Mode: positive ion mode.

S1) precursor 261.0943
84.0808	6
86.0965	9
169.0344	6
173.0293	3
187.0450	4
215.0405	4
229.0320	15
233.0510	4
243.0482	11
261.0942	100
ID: Small ions: 86.0965 C5H12N+, 84.0808 C5H10N+. Formula: undetermined. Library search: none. Retention 1.3 min.

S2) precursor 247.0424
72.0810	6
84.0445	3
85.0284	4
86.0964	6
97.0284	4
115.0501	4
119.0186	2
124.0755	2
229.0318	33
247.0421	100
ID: Precursor loses H2O to 229.0318. Small ions: 115.0501 C4H7N2O2+, 97.0284 C5H5O2+, 85.0284 C4H5O2+, 84.0445 C4H6NO+. Tentative formulas, best first: C5H15N2O5S2+ (score 0.18, explains 74%). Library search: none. Retention 1.3 min.

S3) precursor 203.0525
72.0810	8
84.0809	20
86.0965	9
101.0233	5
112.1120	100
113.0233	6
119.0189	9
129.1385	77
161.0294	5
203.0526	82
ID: Formula: undetermined. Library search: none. Retention 1.3 min.

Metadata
Source: Solanum lycopersicum
Mass spectrometer: Q Exactive
Method: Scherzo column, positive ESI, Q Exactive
Extract: methanol-water (1:1)
Material: Leaves
Data set: Tomato Endophyte Positive Mode
MassIVE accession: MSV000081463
